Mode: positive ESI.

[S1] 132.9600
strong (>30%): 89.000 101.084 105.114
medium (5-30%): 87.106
Reads as inorganic or metal-containing ion. This scan alone may not settle the call. Estimated probability 0.78. Elutes at 654 s.

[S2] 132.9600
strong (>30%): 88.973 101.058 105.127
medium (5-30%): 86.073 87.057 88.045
Reads as inorganic or metal-containing ion. This scan alone may not settle the call. Estimated probability 0.78. Elutes at 647 s.

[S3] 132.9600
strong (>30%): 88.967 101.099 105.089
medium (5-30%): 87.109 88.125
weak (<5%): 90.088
Reads as inorganic or metal-containing ion. This scan alone may not settle the call. Estimated probability 0.78. Elutes at 646 s.

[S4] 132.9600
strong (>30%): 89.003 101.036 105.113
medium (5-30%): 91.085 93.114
Reads as inorganic or metal-containing ion. This scan alone may not settle the call. Estimated probability 0.78. Elutes at 656 s.

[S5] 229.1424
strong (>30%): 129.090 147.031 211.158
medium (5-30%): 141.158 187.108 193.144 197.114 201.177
Ion formula probably C12H21O4+. This scan alone may not settle the call. Much of the strong signal is not assigned to this ion. Elutes at 647 s.

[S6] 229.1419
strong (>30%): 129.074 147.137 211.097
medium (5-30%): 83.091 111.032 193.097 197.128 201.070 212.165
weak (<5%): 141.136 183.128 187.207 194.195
Ion formula probably C12H21O4+. This scan alone may not settle the call. Much of the strong signal is not assigned to this ion. Elutes at 649 s.

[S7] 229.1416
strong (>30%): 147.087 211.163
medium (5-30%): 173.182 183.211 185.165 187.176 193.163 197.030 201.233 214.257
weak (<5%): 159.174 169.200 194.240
Ion formula probably C12H21O4+. This scan alone may not settle the call. Much of the strong signal is not assigned to this ion. Elutes at 655 s.

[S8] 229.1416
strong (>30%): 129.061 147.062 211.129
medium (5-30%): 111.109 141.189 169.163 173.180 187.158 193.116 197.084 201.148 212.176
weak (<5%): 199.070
Ion formula probably C12H21O4+. This scan alone may not settle the call. Much of the strong signal is not assigned to this ion. Elutes at 656 s.

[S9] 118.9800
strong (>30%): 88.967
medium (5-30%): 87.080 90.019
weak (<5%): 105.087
Reads as inorganic or metal-containing ion. This scan alone may not settle the call. Estimated probability 0.78. Elutes at 649 s.

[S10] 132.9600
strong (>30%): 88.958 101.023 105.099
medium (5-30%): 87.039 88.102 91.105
Reads as inorganic or metal-containing ion. This scan alone may not settle the call. Estimated probability 0.78. Elutes at 651 s.

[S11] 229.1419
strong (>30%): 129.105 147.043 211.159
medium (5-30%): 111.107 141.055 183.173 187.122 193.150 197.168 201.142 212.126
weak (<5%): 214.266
Ion formula probably C12H21O4+. This scan alone may not settle the call. Much of the strong signal is not assigned to this ion. Elutes at 652 s.

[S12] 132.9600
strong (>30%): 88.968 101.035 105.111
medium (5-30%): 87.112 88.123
Reads as inorganic or metal-containing ion. This scan alone may not settle the call. Estimated probability 0.78. Elutes at 645 s.

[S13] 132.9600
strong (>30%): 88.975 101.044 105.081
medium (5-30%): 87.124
Reads as inorganic or metal-containing ion. This scan alone may not settle the call. Estimated probability 0.78. Elutes at 655 s.

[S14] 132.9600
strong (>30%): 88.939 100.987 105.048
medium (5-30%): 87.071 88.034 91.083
Reads as inorganic or metal-containing ion. This scan alone may not settle the call. Estimated probability 0.78. Elutes at 649 s.

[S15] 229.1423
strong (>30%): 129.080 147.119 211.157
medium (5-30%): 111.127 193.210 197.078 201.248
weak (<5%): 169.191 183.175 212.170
Ion formula C12H21O4+; adduct and structure open. This scan alone may not settle the call. Much of the strong signal is not assigned to this ion. Elutes at 646 s.

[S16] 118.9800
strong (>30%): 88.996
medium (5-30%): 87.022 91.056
Reads as inorganic or metal-containing ion. This scan alone may not settle the call. Estimated probability 0.78. Elutes at 652 s.

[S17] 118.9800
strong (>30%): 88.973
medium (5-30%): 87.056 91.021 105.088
Reads as inorganic or metal-containing ion. This scan alone may not settle the call. Estimated probability 0.78. Elutes at 646 s.

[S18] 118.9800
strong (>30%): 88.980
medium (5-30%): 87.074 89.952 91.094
Reads as inorganic or metal-containing ion. This scan alone may not settle the call. Estimated probability 0.78. Elutes at 647 s.

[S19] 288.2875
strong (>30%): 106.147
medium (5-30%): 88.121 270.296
Ion formula probably C17H38NO2+. This scan alone may not settle the call. Much of the strong signal is not assigned to this ion. Elutes at 653 s.

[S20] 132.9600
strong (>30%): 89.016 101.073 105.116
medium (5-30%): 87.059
Reads as inorganic or metal-containing ion. This scan alone may not settle the call. Estimated probability 0.78. Elutes at 650 s.

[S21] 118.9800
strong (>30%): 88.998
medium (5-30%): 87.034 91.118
Reads as inorganic or metal-containing ion. This scan alone may not settle the call. Estimated probability 0.78. Elutes at 654 s.

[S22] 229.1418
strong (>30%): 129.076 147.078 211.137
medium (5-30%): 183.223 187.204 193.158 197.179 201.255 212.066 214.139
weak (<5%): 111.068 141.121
Ion formula probably C12H21O4+. This scan alone may not settle the call. Much of the strong signal is not assigned to this ion. Elutes at 651 s.

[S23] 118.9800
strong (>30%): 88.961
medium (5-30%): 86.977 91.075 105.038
Reads as inorganic or metal-containing ion. This scan alone may not settle the call. Estimated probability 0.78. Elutes at 647 s.

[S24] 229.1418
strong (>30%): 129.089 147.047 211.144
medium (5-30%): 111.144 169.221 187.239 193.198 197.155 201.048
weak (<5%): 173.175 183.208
Ion formula probably C12H21O4+. This scan alone may not settle the call. Much of the strong signal is not assigned to this ion. Elutes at 650 s.

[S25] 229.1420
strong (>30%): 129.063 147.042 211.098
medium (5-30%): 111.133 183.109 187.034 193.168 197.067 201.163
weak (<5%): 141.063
Ion formula probably C12H21O4+. This scan alone may not settle the call. Much of the strong signal is not assigned to this ion. Elutes at 648 s.

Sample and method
Organism or sample type: Homo sapiens
Instrument: LTQ Orbitrap Velos (Thermo Scientific)
Preparation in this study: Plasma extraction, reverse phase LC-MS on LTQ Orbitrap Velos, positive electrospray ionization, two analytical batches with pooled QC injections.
Sample metadata: material: maternal plasma
Project: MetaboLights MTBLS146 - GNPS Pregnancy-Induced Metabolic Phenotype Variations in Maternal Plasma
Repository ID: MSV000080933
